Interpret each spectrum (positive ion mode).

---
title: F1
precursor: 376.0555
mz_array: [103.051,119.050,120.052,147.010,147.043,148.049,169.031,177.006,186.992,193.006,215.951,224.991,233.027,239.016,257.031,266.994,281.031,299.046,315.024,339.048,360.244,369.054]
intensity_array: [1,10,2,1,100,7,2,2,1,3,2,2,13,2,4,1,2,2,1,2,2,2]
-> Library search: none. Formula: undetermined. It comes off at 1.4 min.

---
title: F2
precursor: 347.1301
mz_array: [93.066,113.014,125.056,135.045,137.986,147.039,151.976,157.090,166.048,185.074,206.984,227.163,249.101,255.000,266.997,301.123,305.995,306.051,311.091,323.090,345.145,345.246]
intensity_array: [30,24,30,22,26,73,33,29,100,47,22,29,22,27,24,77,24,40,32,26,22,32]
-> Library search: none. Formula: undetermined. Losses from the precursor: CH2O2 to 301.123. It comes off at 1.4 min.

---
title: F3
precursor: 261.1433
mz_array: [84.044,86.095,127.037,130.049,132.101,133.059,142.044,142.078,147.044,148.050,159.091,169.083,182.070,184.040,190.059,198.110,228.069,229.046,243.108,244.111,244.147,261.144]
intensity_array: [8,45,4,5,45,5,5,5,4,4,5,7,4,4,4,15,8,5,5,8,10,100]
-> [M+H]+ of C11H20N2O5; a weak lead is gamma-Glutamylleucine, CC(C)CC(NC(=O)CCC(N)C(=O)O)C(=O)O or something close to it. Likely class: Carboxylic acids and derivatives. It comes off at 1.4 min.
Structure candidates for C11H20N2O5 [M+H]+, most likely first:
- 33% gamma-Glutamylleucine, CC(C)CC(NC(=O)CCC(N)C(=O)O)C(=O)O
- 26% gamma-Glu-Ile, CCC(C)C(NC(=O)CCC(N)C(=O)O)C(=O)O
- 4% 2-[[(4S)-4-amino-4-carboxybutanoyl]amino]hexanoic acid, CCCCC(NC(=O)CCC(N)C(=O)O)C(=O)O
- 37% none of these
Assigned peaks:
- 84.044 = C4H6NO+ (loss of C7H15NO4)
- 86.095 = C5H12N+ (loss of C6H9NO5)
- 127.037 = C6H7O3+ (loss of C5H14N2O2)
- 130.049 = C5H8NO3+ (loss of C6H13NO2)
- 132.101 = C6H14NO2+ (loss of C5H7NO3)
- 133.059 = C4H9N2O3+ (loss of C7H12O2)
- 147.044 = C9H7O2+ (loss of C2H14N2O3)
- 159.091 = C10H11N2+ (loss of CH10O5)
- 198.110 = C10H16NO3+ (loss of CH5NO2)
- 261.144 = C11H21N2O5+ (precursor)

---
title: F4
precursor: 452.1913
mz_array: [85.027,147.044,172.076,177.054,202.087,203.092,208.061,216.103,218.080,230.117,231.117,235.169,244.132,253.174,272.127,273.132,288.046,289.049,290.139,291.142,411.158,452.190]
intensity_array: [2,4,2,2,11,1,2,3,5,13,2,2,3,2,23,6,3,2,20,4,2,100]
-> Ion C22H30NO9+, likely [M+H]+ of C22H29NO9; structure open. Likely class: Quinolines and derivatives. It comes off at 1.5 min.
Assigned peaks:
- 85.027 = C4H5O2+
- 147.044 = C9H7O2+
- 172.076 = C11H10NO+
- 177.054 = C10H9O3+
- 202.087 = C12H12NO2+
- 208.061 = C10H10NO4+
- 218.080 = C12H12NO3+
- 230.117 = C14H16NO2+
- 231.117 = C18H15+
- 235.169 = C15H23O2+
- 244.132 = C15H18NO2+
- 272.127 = C16H18NO3+ (loss of C6H12O6)
- 290.139 = C16H20NO4+ (loss of C6H10O5)
- 452.190 = C22H30NO9+ (precursor)

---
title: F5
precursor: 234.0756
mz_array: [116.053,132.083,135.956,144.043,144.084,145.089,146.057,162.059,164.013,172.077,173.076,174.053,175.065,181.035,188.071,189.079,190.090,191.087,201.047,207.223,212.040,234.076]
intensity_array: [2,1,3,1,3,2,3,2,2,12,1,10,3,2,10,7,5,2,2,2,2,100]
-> Tentative composition C12H12NO4+. This scan alone may not settle the call. It comes off at 1.4 min.

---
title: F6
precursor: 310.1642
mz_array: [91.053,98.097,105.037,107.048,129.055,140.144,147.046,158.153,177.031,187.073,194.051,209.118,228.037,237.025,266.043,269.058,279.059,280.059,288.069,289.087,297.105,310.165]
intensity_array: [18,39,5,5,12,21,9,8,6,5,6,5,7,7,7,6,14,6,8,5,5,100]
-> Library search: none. Formula candidates: C16H24NO5+, score 0.23. Small ions: 140.144 C9H18N+, 98.097 C6H12N+. It comes off at 1.7 min.

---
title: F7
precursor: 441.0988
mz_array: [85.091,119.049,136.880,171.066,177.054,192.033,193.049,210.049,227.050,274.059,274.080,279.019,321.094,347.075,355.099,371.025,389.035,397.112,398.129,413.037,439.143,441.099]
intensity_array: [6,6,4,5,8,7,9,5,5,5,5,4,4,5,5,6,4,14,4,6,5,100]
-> Tentative composition C17H22NaO12+. This scan alone may not settle the call. It comes off at 1.4 min.

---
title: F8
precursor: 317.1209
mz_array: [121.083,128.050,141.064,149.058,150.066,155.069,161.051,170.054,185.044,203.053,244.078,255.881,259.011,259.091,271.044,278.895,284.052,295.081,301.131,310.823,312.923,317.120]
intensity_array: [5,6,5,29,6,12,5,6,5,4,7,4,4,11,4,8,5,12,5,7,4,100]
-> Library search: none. Formula: undetermined. Losses from the precursor: C6H10O5 to 155.069. Small ions: 170.054 C6H8N3O3+, 128.050 C9H6N+. It comes off at 1.5 min.

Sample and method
Organism: Citrus sinensis
Instrument: maXis 4G
Preparation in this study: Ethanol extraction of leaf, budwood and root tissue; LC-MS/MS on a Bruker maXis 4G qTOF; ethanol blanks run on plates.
This injection: extract: ethanol; disease rating: 4.5; setting: orchard grove; material: Roots; health: Sick; genotype: rootstock 897 (Cleo x Flying Dragon Trifoliate); strain: Ruby Red scion
Dataset: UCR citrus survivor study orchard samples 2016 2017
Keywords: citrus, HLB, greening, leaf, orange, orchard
